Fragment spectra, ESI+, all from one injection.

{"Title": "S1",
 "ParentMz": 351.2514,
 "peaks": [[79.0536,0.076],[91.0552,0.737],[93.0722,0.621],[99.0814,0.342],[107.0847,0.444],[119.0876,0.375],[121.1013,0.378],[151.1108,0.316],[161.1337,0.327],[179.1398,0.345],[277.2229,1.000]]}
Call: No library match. No confident formula. Small ions: 161.1337 C12H17+, 91.0552 C7H7+. Retention time: 6.7 min.

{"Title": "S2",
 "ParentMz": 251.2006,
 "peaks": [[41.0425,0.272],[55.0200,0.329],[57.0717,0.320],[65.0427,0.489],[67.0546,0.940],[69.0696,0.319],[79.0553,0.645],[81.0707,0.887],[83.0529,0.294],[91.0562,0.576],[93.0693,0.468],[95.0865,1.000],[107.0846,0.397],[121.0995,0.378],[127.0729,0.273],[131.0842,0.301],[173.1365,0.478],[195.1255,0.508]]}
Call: Tentative composition C16H27O2+. Possibly formed in the source. Retention time: 6.7 min.
Peak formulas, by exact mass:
m/z 67.0546 C5H7+ (loss of C11H20O2)
m/z 69.0696 C5H9+ (loss of C11H18O2)
m/z 79.0553 C6H7+ (loss of C10H20O2)
m/z 81.0707 C6H9+ (loss of C10H18O2)
m/z 93.0693 C7H9+ (loss of C9H18O2)
m/z 95.0865 C7H11+ (loss of C9H16O2)
m/z 107.0846 C8H11+ (loss of C8H16O2)

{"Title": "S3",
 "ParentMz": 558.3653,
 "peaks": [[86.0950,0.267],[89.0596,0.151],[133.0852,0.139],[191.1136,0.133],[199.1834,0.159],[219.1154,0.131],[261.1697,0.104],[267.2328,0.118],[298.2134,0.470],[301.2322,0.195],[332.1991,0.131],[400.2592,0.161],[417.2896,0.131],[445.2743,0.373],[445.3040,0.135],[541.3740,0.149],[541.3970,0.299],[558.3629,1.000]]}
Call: Tentative composition C30H48N5O5+. Likely class: Carboxylic acids and derivatives. Retention time: 6.7 min.
Peak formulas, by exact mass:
m/z 191.1136 C6H15N4O3+
m/z 267.2328 C17H31O2+
m/z 298.2134 C15H28N3O3+
m/z 332.1991 C18H26N3O3+
m/z 445.3040 C26H41N2O4+ (loss of C4H7N3O)
m/z 558.3629 C30H48N5O5+ (precursor)

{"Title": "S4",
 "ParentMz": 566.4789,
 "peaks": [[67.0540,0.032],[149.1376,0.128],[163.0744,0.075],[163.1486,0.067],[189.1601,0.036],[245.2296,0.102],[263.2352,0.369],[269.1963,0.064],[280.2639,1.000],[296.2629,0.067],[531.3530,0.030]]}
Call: Ion C34H64NO5+, likely [M+H]+ of C34H63NO5; structure open. Retention time: 6.8 min.
Peak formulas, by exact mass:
m/z 163.0744 C10H11O2+
m/z 163.1486 C12H19+
m/z 263.2352 C18H31O+
m/z 280.2639 C18H34NO+

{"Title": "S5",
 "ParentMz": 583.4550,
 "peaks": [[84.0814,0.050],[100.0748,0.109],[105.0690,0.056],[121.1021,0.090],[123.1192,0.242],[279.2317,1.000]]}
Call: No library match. No confident formula. Small ions: 121.1021 C9H13+, 84.0814 C5H10N+. Retention time: 6.8 min.

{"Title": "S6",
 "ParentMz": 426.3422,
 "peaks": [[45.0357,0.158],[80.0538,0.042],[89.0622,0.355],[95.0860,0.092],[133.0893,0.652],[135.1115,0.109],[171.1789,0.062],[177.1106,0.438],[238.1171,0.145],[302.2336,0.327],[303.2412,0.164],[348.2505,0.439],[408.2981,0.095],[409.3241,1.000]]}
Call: Tentative composition C21H48NO7+. This scan alone may not settle the call. Retention time: 6.8 min.

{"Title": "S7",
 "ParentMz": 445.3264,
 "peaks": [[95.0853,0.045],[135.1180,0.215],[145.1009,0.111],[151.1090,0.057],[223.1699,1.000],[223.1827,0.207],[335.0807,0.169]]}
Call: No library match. Tentative formulas, best first: C23H45N2O6+, score 0.19. Small ions: 135.1180 C10H15+. Retention time: 6.8 min.

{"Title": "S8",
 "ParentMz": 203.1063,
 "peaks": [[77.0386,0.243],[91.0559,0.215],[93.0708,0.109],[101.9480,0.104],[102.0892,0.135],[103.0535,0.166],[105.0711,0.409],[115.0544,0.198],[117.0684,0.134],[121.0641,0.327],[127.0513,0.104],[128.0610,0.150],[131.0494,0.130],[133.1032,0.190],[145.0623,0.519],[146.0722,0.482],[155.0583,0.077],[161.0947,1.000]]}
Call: The ion is C13H15O2+. Retention time: 6.8 min.
Peak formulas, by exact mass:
m/z 77.0386 C6H5+ (loss of C7H10O2)
m/z 91.0559 C7H7+ (loss of C6H8O2)
m/z 93.0708 C7H9+ (loss of C6H6O2)
m/z 103.0535 C8H7+ (loss of C5H8O2)
m/z 105.0711 C8H9+ (loss of C5H6O2)
m/z 115.0544 C9H7+ (loss of C4H8O2)
m/z 121.0641 C8H9O+ (loss of C5H6O)
m/z 131.0494 C9H7O+ (loss of C4H8O)

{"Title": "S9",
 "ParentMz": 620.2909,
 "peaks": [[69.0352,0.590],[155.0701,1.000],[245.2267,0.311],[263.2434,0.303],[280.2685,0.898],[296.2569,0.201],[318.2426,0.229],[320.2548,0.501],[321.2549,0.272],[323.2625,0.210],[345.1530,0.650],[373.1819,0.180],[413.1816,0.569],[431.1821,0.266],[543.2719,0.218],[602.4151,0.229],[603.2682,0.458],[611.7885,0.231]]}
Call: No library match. No confident formula. Neutral losses: NH3 to 603.2682. Retention time: 6.8 min.

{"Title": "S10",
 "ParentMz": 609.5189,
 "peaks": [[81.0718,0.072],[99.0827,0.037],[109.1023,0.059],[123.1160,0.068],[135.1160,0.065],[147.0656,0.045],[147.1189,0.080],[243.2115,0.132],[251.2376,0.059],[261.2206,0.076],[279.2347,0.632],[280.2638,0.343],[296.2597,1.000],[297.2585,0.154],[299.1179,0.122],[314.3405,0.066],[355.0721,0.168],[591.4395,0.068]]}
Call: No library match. Tentative formulas, best first: C36H69N2O5+, score 0.11. Small ions: 109.1023 C8H13+. Retention time: 6.8 min.

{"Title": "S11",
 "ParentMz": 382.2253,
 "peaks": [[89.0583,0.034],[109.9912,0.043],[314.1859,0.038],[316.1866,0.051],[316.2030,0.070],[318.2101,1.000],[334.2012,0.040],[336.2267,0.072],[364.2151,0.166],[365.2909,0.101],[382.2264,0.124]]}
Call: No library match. No confident formula. Neutral losses: H2O to 364.2151, CH2O2 + H2O to 318.2101. Retention time: 6.8 min.

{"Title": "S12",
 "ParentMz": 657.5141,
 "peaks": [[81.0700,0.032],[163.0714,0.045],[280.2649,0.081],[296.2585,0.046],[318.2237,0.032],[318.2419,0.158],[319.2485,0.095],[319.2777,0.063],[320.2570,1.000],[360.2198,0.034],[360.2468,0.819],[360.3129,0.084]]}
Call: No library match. Tentative formulas, best first: C35H69N4O7+, score 0.18. Retention time: 6.8 min.

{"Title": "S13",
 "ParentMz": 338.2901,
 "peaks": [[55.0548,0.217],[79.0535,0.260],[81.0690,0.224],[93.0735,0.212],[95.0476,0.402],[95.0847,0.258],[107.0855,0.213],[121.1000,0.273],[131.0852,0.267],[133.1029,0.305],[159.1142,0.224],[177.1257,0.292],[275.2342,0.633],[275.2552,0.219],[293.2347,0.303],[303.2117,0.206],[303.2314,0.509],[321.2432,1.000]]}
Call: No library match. No confident formula. Neutral losses: C2H7N to 293.2347. Small ions: 55.0548 C4H7+. Retention time: 6.9 min.

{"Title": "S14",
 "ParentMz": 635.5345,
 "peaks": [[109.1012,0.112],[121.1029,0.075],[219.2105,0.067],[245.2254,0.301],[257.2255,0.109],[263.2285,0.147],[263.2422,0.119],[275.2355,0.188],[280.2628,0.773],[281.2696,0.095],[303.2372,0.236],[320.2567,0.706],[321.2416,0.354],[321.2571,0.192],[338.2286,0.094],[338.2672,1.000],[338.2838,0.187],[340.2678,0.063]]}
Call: Tentative composition C36H72N2NaO5+. This ion alone may not settle the call. Retention time: 6.9 min.
Peak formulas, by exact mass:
m/z 109.1012 C8H13+
m/z 121.1029 C9H13+
m/z 338.2286 C17H33NNaO4+

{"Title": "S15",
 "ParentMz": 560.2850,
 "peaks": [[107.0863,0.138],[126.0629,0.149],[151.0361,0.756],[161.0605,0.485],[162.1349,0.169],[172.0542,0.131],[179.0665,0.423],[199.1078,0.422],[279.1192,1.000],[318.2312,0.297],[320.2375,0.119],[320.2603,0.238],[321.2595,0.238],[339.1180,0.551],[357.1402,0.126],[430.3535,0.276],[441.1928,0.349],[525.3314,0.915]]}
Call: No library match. No confident formula. Small ions: 107.0863 C8H11+. Retention time: 6.9 min.

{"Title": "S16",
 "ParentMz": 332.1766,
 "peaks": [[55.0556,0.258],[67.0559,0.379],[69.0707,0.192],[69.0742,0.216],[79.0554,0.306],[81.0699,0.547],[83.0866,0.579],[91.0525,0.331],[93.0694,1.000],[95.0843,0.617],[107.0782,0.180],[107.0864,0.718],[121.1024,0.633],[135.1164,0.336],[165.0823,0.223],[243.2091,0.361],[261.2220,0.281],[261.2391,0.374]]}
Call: Tentative composition C19H24NO4+. What was isolated is the M+2 isotope of that ion. Retention time: 6.9 min.

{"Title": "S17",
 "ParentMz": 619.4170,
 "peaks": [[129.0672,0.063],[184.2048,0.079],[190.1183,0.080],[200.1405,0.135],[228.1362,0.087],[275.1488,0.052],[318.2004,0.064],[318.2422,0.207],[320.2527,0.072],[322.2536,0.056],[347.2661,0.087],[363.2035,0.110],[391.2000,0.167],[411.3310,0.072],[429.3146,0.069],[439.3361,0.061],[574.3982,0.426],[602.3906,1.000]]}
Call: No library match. No confident formula. Neutral losses: NH3 to 602.3906, CH3NO to 574.3982. Retention time: 6.9 min.

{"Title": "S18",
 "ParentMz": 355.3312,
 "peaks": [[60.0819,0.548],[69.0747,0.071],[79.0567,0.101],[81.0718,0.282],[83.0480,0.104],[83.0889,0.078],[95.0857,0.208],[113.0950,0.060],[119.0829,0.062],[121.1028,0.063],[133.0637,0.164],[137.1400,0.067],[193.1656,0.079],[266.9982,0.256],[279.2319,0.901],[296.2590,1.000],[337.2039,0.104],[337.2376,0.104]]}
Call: Tentative composition C21H43N2O2+. Retention time: 6.9 min.
Peak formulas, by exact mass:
m/z 60.0819 C3H10N+
m/z 83.0480 C5H7O+
m/z 95.0857 C7H11+
m/z 113.0950 C7H13O+
m/z 119.0829 C4H11N2O2+
m/z 121.1028 C9H13+
m/z 133.0637 C9H9O+
m/z 296.2590 C18H34NO2+ (loss of C3H9N)

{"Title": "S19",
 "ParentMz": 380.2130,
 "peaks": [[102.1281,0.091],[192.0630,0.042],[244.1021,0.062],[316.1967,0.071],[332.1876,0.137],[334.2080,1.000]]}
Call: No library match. No confident formula. Neutral losses: CH2O2 to 334.2080. Small ions: 102.1281 C6H16N+. Retention time: 7.0 min.

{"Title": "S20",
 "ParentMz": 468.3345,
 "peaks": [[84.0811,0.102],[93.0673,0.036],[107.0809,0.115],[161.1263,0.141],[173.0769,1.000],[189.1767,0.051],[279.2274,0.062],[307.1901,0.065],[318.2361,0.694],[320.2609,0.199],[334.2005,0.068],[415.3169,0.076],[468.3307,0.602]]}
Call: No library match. No confident formula. Small ions: 107.0809 C3H11N2O2+, 84.0811 C5H10N+. Retention time: 7.0 min.

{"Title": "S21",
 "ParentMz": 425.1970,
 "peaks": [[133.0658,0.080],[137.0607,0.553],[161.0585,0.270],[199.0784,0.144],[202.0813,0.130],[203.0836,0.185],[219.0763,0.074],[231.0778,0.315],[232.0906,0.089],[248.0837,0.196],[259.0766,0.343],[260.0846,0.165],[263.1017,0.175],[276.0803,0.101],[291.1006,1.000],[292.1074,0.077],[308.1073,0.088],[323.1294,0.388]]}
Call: Ion C25H29O6+, likely [M+H]+ of C25H28O6; structure open. Likely class: 2-arylbenzofuran flavonoids. Retention time: 7.0 min.
Possible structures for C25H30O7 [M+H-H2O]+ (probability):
COc1cc(C2Oc3c(OC)cc(C=CCO)cc3C2COC(=O)CC(C)C)ccc1O (in silico): 0.11
other: 0.89
Peak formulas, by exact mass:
m/z 133.0658 C9H9O+
m/z 137.0607 C8H9O2+
m/z 291.1006 C19H15O3+ (loss of C6H14O3)
m/z 323.1294 C20H19O4+ (loss of C5H10O2)

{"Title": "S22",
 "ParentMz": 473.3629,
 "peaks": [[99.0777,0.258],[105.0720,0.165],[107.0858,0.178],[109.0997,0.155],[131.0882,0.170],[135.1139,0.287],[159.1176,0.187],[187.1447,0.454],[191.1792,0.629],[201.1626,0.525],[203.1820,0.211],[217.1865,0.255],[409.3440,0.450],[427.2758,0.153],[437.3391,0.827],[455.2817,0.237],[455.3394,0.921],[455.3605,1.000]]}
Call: Ion C30H49O4+, likely [M+H]+ of C30H48O4; structure open. Much of the strong signal is not assigned to this ion. Retention time: 7.1 min.

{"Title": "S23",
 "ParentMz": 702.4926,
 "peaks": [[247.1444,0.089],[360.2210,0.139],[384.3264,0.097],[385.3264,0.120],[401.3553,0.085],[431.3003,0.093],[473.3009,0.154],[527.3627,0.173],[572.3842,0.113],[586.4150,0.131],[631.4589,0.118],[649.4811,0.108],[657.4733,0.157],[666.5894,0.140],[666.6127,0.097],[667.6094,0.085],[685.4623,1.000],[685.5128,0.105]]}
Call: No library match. No confident formula. Neutral losses: NH3 to 685.4623, CH3NO to 657.4733. Retention time: 7.2 min.

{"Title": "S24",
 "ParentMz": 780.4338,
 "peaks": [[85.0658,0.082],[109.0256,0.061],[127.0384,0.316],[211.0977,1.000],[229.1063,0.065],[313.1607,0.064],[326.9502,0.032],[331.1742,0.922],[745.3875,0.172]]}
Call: Ion C37H66NO16+, likely [M+NH4]+ of C37H62O16; structure open. Likely class: Saccharolipids. Retention time: 7.2 min.
Possible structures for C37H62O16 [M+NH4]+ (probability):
CC(C)CC(=O)OC1C(CO)OC(OC2(CO)OC(CO)C(OC(=O)CC(C)C)C2OC(=O)CC(C)C)C(OC(=O)CC(C)C)C1OC(=O)CC(C)C: 0.28
CC(C)CC(=O)OCC1OC(COC(=O)CC(C)C)(OC2OC(CO)C(OC(=O)CC(C)C)C(OC(=O)CC(C)C)C2OC(=O)CC(C)C)C(O)C1O: 0.09
CC(C)CC(=O)OCC1OC(CO)(OC2OC(CO)C(OC(=O)CC(C)C)C(O)C2OC(=O)CC(C)C)C(OC(=O)CC(C)C)C1OC(=O)CC(C)C: 0.05
CC(C)CC(=O)OCC1OC(OC2(CO)OC(COC(=O)CC(C)C)C(OC(=O)CC(C)C)C2OC(=O)CC(C)C)C(OC(=O)CC(C)C)C(O)C1O: 0.04
other: 0.54
Peak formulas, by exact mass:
m/z 85.0658 C5H9O+
m/z 127.0384 C6H7O3+
m/z 211.0977 C11H15O4+
m/z 229.1063 C11H17O5+
m/z 313.1607 C23H21O+
m/z 331.1742 C16H27O7+

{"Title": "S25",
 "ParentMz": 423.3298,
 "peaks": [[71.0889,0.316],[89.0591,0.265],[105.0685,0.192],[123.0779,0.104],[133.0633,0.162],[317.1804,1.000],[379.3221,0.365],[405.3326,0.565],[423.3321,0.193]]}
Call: Tentative composition C22H47O7+. This ion alone may not settle the call. Retention time: 7.3 min.

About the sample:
Source given for the study: unidentified soil organisms
MS platform: TripleTOF 5600
Material: soil
Method: positive mode, TripleTOF 5600
Study: Nitrogen deposition soil samples
